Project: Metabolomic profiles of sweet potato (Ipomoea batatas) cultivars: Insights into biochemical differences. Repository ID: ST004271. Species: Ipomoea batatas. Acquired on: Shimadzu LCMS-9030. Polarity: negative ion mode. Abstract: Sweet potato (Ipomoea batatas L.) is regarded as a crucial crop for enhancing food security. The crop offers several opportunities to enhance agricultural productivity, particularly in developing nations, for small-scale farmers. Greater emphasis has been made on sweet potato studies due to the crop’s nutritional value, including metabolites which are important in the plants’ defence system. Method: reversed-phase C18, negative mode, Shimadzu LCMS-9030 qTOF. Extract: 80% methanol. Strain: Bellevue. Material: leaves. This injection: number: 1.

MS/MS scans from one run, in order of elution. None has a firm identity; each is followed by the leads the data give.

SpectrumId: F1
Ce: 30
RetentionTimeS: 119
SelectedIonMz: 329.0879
* 167.034; 100% C8H7O4- (C6H10O5 lost)
* 209.045; 90% C10H9O5- (C4H8O4 lost)
Interpretation: C14H17O9-; most likely C14H18O9 as [M-H]-. No structure assigned. Estimated probability 0.90.
Chance of each structure for C14H18O9 [M-H]-: Eucalmainoside C, Cc1c(O)cc(O)c(C=O)c1OC1OC(CO)C(O)C(O)C1O 0.07 | Myrciaphenone A, CC(=O)c1c(O)cc(O)cc1OC1OC(CO)C(O)C(O)C1O 0.05 | not listed 0.88

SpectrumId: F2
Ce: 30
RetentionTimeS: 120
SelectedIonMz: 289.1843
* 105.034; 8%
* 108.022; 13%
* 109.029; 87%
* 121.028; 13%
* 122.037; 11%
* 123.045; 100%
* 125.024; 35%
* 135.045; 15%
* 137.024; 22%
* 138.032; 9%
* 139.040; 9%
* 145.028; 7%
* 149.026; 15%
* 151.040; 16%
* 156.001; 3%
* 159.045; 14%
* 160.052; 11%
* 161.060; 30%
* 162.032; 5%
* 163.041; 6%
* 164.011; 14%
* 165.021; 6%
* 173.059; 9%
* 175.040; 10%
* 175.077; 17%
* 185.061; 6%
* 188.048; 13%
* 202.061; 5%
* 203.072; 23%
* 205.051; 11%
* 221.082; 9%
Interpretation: Tentative formulas, best first: C15H29O3S- (53% of fragment height). The first would be C15H30O3S as [M-H]-. If C15H29O3S-: fragment formulas: 123.045 C7H7O2-, 109.029 C6H5O2-, 105.034 C7H5O-. The spectrum may be mixed.

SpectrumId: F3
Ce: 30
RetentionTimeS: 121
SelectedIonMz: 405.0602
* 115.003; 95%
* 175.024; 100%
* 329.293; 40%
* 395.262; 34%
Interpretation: Tentative composition C16H18ClO10-. Another ion of the same compound would help confirm this.

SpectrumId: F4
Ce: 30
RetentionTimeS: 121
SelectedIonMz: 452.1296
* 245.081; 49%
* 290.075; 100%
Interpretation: The ion is C21H23O11-. What was isolated is the M+1 isotope of that ion.

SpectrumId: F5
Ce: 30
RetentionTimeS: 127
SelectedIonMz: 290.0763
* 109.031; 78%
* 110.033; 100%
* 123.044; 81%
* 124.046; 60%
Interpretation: The ion is C15H13O6-. What was isolated is the M+1 isotope of that ion.

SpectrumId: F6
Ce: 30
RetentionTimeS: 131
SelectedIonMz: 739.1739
* 167.693; 15%
* 207.051; 100% C7H11O7-
Interpretation: C32H35O20-; most likely C16H18O10 as [2M-H]-. No structure assigned. Another ion of the same compound would help confirm this. Estimated probability 0.90.

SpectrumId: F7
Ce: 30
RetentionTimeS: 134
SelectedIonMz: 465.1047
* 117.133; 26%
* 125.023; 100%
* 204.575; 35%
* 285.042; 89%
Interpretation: The ion is C21H21O12-. This scan alone may not settle the call.

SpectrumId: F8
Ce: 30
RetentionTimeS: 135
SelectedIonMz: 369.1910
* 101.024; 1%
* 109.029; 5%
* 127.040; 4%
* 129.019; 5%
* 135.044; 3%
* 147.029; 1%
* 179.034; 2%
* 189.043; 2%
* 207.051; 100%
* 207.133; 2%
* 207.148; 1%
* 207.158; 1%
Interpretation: Low-mass fragments fit 129.019 C5H5O4-, 109.029 C6H5O2-. The spectrum may be mixed.

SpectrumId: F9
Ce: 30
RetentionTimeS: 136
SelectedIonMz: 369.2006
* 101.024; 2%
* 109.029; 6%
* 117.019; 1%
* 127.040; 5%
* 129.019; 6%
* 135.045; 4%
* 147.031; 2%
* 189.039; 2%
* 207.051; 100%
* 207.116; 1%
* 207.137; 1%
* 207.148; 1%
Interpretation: Low-mass fragments fit 129.019 C5H5O4-, 109.029 C6H5O2-. The spectrum may be mixed.

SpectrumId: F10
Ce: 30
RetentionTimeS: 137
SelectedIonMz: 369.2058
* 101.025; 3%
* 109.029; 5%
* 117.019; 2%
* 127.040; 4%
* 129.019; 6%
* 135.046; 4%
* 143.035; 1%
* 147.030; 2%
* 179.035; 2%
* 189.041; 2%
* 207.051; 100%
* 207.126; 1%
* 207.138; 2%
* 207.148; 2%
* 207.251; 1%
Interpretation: Tentative formulas, best first: C16H34O7P- (71% of fragment height). The first would be C16H35O7P as [M-H]-. If C16H34O7P-: fragment formulas: 129.019 C5H5O4-, 127.040 C6H7O3-, 109.029 C6H5O2-. The spectrum may be mixed.

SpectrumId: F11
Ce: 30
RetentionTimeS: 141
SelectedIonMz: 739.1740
* 207.052; 100% C7H11O7-
* 369.080; 14%
Interpretation: C32H35O20-; most likely C16H18O10 as [2M-H]-. No structure assigned. Another ion of the same compound would help confirm this. Estimated probability 0.90.

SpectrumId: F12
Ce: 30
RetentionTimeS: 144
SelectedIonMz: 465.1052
* 125.023; 63%
* 285.040; 100% C15H9O6- (C6H12O6 lost)
* 303.050; 44% C15H11O7- (C6H10O5 lost)
Interpretation: C21H21O12-; most likely C21H22O12 as [M-H]-. No structure assigned. Likely class: Flavonoids. Estimated probability 0.99.

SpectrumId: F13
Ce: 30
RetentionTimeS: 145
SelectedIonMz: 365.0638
* 123.045; 92% C7H7O2-
* 167.035; 100% C8H7O4- (C6H11ClO5 lost)
Interpretation: Tentative composition C14H18ClO9-. Another ion of the same compound would help confirm this. Estimated probability 0.63.

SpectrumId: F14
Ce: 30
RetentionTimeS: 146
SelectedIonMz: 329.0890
* 123.046; 46%
* 167.034; 100% C8H7O4- (C6H10O5 lost)
Interpretation: C14H17O9-; most likely C14H18O9 as [M-H]-. No structure assigned. Estimated probability 0.94.
Chance of each structure for C14H18O9 [M-H]-: Myrciaphenone A, CC(=O)c1c(O)cc(O)cc1OC1OC(CO)C(O)C(O)C1O 0.16 | Phloracetophenone 4'-O-glucoside, CC(=O)c1c(O)cc(OC2OC(CO)C(O)C(O)C2O)cc1O 0.05 | not listed 0.79

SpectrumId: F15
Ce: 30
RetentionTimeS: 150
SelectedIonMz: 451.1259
* 245.081; 64% C14H13O4-
* 253.764; 25%
* 272.592; 33%
* 289.072; 100% C15H13O6- (C6H10O5 lost)
Interpretation: C21H23O11-; most likely C21H24O11 as [M-H]-. No structure assigned. Estimated probability 0.89.
Chance of each structure for C21H24O11 [M-H]-: Catechin 7-O-glucopyranoside, OCC1OC(Oc2cc(O)c3c(c2)OC(c2ccc(O)c(O)c2)C(O)C3)C(O)C(O)C1O 0.24 | Catechin-5-O-glucoside, OCC1OC(Oc2cc(O)cc3c2CC(O)C(c2ccc(O)c(O)c2)O3)C(O)C(O)C1O 0.13 | Catechin 4'-O-glucopyranoside, OCC1OC(Oc2ccc(C3Oc4cc(O)cc(O)c4CC3O)cc2O)C(O)C(O)C1O 0.08 | Catechin 3'-glucoside, OCC1OC(Oc2cc(C3Oc4cc(O)cc(O)c4CC3O)ccc2O)C(O)C(O)C1O 0.07 | not listed 0.48

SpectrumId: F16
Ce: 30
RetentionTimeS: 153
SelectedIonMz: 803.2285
* 129.545; 22%
* 641.171; 100% C28H33O17- (C6H10O5 lost)
Interpretation: Tentative composition C34H43O22-. This scan alone may not settle the call. Estimated probability 0.81.
